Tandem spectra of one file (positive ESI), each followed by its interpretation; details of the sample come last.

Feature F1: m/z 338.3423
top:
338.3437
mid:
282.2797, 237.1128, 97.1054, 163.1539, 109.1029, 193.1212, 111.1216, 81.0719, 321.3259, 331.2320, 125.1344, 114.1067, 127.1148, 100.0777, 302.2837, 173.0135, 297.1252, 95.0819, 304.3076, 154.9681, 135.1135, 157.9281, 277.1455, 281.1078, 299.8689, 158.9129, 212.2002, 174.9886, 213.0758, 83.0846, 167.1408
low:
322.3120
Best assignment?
Tentative composition C22H44NO+. Elutes at 621 s.

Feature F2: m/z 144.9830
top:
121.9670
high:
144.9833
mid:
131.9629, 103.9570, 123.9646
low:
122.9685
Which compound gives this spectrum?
Likely inorganic or metal-containing ion. A better scan would help confirm this. Estimated probability 0.59. Elutes at 622 s.

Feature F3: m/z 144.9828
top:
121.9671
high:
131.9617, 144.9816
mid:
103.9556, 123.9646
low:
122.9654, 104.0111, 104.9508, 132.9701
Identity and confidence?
Tentative composition C5H2N2NaS+. This spectrum alone may not be enough to confirm it. Much of the strong signal is not assigned to this ion. Elutes at 627 s.

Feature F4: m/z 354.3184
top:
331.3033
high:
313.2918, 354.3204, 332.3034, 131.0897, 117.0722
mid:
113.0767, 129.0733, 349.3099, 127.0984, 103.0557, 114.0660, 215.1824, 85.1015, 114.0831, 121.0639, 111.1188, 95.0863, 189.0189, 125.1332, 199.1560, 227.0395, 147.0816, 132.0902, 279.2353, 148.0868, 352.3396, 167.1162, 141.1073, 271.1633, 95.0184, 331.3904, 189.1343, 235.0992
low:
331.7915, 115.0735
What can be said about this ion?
Not annotated. Elutes at 629 s.

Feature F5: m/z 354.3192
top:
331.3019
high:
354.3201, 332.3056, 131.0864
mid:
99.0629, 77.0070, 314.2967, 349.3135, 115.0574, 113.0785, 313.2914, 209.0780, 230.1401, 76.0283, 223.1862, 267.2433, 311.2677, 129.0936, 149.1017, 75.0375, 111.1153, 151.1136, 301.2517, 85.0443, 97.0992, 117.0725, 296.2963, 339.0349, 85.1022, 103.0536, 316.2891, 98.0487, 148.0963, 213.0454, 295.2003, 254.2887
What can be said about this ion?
No confident match or formula. Elutes at 630 s.

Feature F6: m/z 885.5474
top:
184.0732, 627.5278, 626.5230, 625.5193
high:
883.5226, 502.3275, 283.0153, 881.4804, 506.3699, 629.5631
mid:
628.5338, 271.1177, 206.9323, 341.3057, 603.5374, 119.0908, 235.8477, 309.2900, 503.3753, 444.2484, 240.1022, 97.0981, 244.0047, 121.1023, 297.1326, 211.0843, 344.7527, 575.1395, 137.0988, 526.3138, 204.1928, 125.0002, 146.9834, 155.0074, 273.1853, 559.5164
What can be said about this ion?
No confident match or formula. Elutes at 639 s.

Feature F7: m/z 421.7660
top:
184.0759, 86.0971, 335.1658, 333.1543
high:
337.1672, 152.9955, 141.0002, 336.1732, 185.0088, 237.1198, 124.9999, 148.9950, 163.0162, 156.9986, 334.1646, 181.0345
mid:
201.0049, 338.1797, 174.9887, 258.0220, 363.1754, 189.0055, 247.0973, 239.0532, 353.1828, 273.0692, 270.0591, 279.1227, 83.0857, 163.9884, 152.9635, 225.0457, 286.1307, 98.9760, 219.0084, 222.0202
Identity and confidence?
Not annotated. Elutes at 640 s.

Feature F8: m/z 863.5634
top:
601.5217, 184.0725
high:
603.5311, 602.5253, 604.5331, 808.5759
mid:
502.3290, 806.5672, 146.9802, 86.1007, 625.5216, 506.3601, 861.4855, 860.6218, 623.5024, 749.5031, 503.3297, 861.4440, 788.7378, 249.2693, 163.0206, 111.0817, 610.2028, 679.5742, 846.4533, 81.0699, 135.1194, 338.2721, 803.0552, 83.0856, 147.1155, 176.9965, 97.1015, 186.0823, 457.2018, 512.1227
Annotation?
No confident match or formula. Elutes at 644 s.

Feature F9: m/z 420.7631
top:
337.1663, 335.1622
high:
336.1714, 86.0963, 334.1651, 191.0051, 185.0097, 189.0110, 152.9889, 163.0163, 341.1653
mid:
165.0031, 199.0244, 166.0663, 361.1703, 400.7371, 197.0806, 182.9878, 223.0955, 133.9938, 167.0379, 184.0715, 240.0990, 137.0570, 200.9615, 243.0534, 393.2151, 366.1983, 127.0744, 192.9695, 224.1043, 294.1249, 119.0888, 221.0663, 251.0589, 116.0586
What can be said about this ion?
No annotation. Elutes at 647 s.

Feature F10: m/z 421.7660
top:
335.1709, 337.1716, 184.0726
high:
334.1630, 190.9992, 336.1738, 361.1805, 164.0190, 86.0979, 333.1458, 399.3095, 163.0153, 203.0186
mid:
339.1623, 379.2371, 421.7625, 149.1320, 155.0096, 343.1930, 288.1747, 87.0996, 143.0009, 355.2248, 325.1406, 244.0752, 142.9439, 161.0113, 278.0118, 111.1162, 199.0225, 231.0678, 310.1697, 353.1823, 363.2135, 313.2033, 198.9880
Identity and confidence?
Unassigned. Elutes at 648 s.

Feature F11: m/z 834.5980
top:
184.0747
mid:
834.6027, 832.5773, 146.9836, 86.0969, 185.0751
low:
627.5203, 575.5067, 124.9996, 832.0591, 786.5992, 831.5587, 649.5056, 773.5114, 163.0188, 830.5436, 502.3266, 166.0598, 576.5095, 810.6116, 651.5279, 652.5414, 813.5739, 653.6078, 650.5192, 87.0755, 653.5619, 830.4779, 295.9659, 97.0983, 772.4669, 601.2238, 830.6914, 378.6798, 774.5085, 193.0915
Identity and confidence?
Probably PC 40:6, C48H84NO8P, as [M+H]+. Estimated probability 0.79. Elutes at 649 s.
Peak formulas, by exact mass: 86.0969 C5H12N+; 124.9996 C2H6O4P+; 184.0747 C5H15NO4P+; 575.5067 C37H67O4+; 834.6027 precursor

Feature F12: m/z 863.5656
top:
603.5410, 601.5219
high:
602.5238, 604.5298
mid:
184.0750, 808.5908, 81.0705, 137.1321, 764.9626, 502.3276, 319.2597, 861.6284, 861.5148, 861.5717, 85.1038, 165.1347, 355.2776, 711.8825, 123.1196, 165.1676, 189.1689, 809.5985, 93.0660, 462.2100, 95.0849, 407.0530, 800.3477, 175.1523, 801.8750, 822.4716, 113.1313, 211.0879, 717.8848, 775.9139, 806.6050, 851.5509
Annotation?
Ion C45H84O13P+, likely [M+H]+ of C45H83O13P; structure open. Class: Glycerophospholipids. Estimated probability 0.74. Elutes at 649 s.
Peak formulas, by exact mass: 81.0705 C6H9+; 184.0750 C9H12O4+•; 601.5219 C39H69O4+; 603.5410 C39H71O4+

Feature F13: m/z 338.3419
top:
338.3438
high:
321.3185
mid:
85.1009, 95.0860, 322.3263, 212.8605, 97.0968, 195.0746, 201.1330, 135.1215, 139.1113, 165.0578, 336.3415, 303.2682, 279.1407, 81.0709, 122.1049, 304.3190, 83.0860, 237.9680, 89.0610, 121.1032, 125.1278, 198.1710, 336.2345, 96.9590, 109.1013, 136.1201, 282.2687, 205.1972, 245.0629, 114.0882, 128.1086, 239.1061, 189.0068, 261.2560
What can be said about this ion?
The ion is C22H44NO+. Elutes at 652 s.

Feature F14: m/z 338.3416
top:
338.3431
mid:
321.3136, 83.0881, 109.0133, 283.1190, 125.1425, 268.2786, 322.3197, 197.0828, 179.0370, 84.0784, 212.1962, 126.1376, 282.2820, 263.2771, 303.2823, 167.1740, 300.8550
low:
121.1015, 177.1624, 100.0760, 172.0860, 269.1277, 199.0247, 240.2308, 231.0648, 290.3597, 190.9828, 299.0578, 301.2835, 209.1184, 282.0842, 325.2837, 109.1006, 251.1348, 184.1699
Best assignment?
Tentative composition C22H44NO+. Elutes at 653 s.

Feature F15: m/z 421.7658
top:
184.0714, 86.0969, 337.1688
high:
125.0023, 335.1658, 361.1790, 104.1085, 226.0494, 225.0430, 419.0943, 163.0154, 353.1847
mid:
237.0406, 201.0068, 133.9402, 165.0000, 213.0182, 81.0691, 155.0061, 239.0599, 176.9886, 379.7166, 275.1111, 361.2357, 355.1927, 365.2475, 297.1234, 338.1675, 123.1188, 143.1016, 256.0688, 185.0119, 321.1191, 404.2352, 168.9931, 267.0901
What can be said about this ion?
No annotation. Elutes at 654 s.

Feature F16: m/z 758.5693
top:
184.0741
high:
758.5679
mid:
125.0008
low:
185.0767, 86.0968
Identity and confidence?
Tentatively the lipid PC 34:2 (C42H80NO8P, [M+H]+). Estimated probability 0.54. Elutes at 654 s.
Peak formulas, by exact mass: 125.0008 C2H6O4P+; 184.0741 C5H15NO4P+; 758.5679 precursor

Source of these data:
Mass spectrometer: maXis 4G
Run type: blank
Data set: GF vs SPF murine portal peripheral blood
